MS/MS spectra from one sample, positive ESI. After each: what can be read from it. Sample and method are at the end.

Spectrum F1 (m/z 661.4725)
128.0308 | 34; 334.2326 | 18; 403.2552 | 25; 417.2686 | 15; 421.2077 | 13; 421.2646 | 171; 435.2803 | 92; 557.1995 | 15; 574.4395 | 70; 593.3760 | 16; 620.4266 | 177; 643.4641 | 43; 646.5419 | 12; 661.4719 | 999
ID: Ion formula C36H66N2NaO7+; adduct and structure open. Confidence 1.00. RT = 12.5 min

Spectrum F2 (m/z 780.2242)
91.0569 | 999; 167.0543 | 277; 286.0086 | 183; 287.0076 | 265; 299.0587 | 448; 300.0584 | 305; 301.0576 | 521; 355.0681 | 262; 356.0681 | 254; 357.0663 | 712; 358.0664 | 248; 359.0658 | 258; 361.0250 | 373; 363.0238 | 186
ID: Formula: undetermined. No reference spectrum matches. RT = 12.4 min

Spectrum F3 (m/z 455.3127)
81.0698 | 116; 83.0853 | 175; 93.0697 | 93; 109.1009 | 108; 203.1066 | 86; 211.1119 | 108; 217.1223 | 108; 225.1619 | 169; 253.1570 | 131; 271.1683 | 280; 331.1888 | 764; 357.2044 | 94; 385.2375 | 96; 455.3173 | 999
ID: Small ions: 109.1009 C8H13+, 93.0697 C7H9+, 83.0853 C6H11+, 81.0698 C6H9+. Formula: undetermined. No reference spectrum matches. RT = 11.4 min

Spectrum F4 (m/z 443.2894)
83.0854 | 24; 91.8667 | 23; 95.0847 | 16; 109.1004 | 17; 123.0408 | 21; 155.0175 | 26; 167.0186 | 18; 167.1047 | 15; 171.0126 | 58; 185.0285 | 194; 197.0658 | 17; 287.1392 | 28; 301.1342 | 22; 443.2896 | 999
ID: Small ions: 109.1004 C8H13+, 95.0847 C7H11+, 83.0854 C6H11+. Formula: undetermined. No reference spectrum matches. RT = 12.0 min

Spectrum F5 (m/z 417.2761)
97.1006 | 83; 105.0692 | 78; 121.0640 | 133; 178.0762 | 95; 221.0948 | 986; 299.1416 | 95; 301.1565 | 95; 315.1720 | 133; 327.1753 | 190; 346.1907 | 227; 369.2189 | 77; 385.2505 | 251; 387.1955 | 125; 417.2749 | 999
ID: Neutral losses: CH4O to 385.2505. Small ions: 121.0640 C8H9O+, 105.0692 C8H9+, 97.1006 C7H13+. Candidate ion formulas, none certain: C29H37O2+ (score 0.68, explains 77%). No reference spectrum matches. RT = 11.5 min

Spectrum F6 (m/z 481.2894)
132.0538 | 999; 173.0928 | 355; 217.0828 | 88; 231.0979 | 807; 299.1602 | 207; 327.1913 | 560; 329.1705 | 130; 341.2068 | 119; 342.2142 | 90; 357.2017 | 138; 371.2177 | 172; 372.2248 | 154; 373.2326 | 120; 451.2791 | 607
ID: Neutral losses: CH2O to 451.2791. Candidate ion formulas, none certain: C28H42NaO5+ (score 0.13, explains 92%). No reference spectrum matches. RT = 11.4 min

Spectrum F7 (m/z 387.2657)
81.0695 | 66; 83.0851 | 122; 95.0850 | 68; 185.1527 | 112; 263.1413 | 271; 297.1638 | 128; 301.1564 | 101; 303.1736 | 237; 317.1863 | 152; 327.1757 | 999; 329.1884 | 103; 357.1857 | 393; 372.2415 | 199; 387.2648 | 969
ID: Small ions: 95.0850 C7H11+, 83.0851 C6H11+, 81.0695 C6H9+. Formula: undetermined. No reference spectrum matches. RT = 11.6 min

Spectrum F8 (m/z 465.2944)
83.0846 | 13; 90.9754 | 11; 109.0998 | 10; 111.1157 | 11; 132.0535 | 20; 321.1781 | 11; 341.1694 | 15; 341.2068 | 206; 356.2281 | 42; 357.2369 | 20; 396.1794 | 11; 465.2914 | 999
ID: Small ions: 111.1157 C8H15+, 83.0846 C6H11+. Candidate ion formulas, none certain: C28H42NaO4+ (score 0.10, explains 63%). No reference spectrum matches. RT = 11.8 min

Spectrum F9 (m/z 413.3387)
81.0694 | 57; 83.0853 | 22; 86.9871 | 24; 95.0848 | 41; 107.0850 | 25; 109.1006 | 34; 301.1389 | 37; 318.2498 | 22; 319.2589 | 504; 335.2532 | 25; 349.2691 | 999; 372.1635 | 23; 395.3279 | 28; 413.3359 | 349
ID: Best ion formula, uncertain: C28H45O2+. RT = 11.6 min

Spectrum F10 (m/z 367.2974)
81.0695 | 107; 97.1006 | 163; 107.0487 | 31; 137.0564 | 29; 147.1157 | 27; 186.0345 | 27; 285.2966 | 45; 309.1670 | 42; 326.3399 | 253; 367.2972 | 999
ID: Small ions: 147.1157 C11H15+, 107.0487 C7H7O+, 97.1006 C7H13+, 81.0695 C6H9+. Formula: undetermined. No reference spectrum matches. RT = 12.5 min

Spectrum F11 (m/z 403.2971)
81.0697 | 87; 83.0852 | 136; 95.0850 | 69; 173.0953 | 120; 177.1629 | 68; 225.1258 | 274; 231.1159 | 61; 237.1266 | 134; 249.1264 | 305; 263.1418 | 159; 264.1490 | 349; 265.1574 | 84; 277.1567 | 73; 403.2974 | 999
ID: Small ions: 95.0850 C7H11+, 83.0852 C6H11+, 81.0697 C6H9+. Candidate ion formulas, none certain: C29H39O+ (score 0.88, explains 96%). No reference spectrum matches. RT = 12.4 min

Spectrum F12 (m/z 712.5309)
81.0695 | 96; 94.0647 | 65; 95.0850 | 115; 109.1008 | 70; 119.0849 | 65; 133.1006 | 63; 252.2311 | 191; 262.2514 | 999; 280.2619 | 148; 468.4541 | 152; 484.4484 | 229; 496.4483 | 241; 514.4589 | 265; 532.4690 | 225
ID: Neutral losses: C6H12O6 to 532.4690. Probably HexCer 34:3;O3, C40H73NO9, as [M+H]+. Confidence 0.85. RT = 12.0 min

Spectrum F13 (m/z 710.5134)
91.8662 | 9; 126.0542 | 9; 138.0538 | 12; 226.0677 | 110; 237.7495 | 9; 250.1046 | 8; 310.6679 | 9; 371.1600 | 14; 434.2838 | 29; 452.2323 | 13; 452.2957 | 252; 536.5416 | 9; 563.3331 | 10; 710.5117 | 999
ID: Candidate ion formulas, none certain: C38H73NNaO9+ (score 0.41, explains 64%). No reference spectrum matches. RT = 12.2 min

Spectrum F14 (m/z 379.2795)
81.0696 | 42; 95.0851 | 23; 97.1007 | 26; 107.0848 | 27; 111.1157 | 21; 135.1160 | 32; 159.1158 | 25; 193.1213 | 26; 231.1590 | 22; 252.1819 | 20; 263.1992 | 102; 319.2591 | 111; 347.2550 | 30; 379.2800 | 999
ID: Neutral losses: C2H4O2 to 319.2591. Best ion formula, uncertain: C21H40NaO4+. Likely class: Fatty Acyls. Confidence 0.79. RT = 11.5 min

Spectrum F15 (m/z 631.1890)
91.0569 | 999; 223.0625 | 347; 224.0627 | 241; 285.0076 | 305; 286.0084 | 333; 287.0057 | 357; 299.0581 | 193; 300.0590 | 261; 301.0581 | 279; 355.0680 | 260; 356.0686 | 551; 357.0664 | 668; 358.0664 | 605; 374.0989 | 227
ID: Formula: undetermined. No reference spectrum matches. RT = 11.4 min

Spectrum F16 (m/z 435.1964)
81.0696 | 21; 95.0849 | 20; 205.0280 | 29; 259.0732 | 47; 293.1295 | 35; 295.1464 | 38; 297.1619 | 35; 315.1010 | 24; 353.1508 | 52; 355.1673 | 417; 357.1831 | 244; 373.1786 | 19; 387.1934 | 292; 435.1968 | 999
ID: Neutral losses: CH4S to 387.1934. Candidate ion formulas, none certain: C27H31O3S+ (score 0.28, explains 83%). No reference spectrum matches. RT = 11.4 min

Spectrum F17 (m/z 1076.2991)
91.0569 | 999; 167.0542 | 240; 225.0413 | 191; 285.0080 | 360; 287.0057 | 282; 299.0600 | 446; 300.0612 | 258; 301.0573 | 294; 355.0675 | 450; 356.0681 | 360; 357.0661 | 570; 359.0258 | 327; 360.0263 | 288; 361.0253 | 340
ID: Formula: undetermined. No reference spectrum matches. RT = 12.3 min

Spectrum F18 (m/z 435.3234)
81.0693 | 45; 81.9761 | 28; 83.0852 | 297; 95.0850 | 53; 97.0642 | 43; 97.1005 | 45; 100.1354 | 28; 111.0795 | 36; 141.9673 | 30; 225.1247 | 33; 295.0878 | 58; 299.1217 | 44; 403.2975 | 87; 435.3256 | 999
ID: Neutral losses: CH4O to 403.2975. Small ions: 111.0795 C7H11O+, 97.1005 C7H13+, 97.0642 C6H9O+, 95.0850 C7H11+, 83.0852 C6H11+, 81.0693 C6H9+. Candidate ion formulas, none certain: C30H43O2+ (score 0.61, explains 59%). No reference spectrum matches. RT = 12.1 min

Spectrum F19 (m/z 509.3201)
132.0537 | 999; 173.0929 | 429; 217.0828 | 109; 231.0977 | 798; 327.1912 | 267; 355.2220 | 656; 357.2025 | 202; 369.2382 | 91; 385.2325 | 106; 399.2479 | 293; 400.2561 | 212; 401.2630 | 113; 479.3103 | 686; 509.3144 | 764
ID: Neutral losses: CH2O to 479.3103. Candidate ion formulas, none certain: C30H46NaO5+ (score 0.12, explains 95%). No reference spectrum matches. RT = 11.8 min

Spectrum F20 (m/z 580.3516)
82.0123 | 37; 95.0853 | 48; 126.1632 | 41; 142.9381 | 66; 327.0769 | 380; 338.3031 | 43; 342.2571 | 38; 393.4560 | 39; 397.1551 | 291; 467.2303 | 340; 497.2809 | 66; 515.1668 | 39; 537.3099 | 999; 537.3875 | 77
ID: Candidate ion formulas, none certain: C35H51NO4P+ (score 0.31, explains 64%). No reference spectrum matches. RT = 12.2 min

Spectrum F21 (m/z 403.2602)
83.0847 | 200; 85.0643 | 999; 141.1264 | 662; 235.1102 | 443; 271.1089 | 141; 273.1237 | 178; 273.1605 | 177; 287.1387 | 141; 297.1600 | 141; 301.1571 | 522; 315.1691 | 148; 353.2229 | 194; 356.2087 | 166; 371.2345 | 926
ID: Neutral losses: CH4O to 371.2345. Small ions: 141.1264 C9H17O+, 85.0643 C5H9O+, 83.0847 C6H11+. Candidate ion formulas, none certain: C28H35O2+ (score 0.64, explains 57%); C20H39N2O4S+ (score 0.36, explains 66%). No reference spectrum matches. RT = 11.7 min

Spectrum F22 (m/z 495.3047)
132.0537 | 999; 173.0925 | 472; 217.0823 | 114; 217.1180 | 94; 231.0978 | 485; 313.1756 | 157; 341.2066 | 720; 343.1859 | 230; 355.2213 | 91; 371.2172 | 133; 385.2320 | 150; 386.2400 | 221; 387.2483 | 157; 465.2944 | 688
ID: Neutral losses: CH2O to 465.2944. Candidate ion formulas, none certain: C29H44NaO5+ (score 0.11, explains 100%). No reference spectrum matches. RT = 11.7 min

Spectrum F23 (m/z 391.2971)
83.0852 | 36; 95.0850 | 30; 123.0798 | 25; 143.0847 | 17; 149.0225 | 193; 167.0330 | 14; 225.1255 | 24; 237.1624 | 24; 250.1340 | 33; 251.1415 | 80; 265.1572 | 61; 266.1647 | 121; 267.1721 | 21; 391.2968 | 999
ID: Small ions: 143.0847 C11H11+, 123.0798 C8H11O+, 95.0850 C7H11+, 83.0852 C6H11+. Formula: undetermined. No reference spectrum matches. RT = 12.6 min

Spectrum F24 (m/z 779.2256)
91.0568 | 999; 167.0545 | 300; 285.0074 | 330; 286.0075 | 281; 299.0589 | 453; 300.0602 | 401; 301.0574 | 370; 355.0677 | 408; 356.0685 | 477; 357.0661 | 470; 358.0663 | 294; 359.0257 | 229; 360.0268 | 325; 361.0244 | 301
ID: Formula: undetermined. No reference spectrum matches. RT = 12.4 min

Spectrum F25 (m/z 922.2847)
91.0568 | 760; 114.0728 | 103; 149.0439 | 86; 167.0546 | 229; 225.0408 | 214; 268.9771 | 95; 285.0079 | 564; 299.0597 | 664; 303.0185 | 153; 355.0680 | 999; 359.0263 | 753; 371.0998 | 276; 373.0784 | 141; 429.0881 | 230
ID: Reads as siloxane background ion. Confidence 0.95. RT = 11.6 min

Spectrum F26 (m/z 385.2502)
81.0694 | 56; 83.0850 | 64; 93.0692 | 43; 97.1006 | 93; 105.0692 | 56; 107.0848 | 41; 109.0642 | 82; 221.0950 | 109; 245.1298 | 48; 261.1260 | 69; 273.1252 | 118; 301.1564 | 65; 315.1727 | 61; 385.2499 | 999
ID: Small ions: 109.0642 C7H9O+, 107.0848 C8H11+, 105.0692 C8H9+, 97.1006 C7H13+, 93.0692 C7H9+, 83.0850 C6H11+, 81.0694 C6H9+. Candidate ion formulas, none certain: C28H33O+ (score 0.63, explains 80%). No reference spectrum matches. RT = 11.5 min

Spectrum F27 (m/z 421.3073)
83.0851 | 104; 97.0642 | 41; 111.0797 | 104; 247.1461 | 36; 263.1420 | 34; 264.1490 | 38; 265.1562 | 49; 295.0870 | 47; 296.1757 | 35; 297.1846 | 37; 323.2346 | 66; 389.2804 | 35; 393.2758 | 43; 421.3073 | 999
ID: Neutral losses: C2H4 to 393.2758, CH4O to 389.2804. Candidate ion formulas, none certain: C29H41O2+ (score 0.81, explains 86%). Under C29H41O2+: assigned ions: 323.2346 C23H31O+, 265.1562 C19H21O+, 111.0797 C7H11O+, 83.0851 C6H11+. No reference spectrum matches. RT = 11.9 min

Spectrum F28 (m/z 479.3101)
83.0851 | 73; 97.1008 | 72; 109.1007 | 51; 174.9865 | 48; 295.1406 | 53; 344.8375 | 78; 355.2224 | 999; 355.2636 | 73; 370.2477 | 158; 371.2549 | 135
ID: Candidate ion formulas, none certain: C24H48O7P+ (score 0.67, explains 78%); C29H44NaO4+ (score 0.11, explains 72%). If right, neutral C24H47O7P, [M+H]+. Under C24H48O7P+: main product ions: 371.2549 C24H35O3+, 355.2224 C16H36O6P+. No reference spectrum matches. RT = 11.9 min

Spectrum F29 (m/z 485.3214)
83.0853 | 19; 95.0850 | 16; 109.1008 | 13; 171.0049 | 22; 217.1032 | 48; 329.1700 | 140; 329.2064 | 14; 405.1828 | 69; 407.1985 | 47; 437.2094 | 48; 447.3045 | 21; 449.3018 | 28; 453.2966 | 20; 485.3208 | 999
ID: Neutral losses: CH4O to 453.2966, 2 H2O to 449.3018. Small ions: 109.1008 C8H13+, 95.0850 C7H11+, 83.0853 C6H11+. Formula: undetermined. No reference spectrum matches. RT = 11.4 min

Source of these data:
Source given for the study: environmental samples
Mass spectrometer: Q Exactive
Study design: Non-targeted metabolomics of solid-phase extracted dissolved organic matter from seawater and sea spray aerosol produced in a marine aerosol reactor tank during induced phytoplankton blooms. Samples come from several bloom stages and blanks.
Preparation in this study: PPL solid-phase extraction of seawater and aerosol samples, methanol elution, LC-MS on Q Exactive.
This injection: time: bloom 3; material: seawater dissolved organic matter; extract: PPL solid-phase extraction, methanol elution
Dataset: IIN - MART2018 Sea Spray Aerosol
Repository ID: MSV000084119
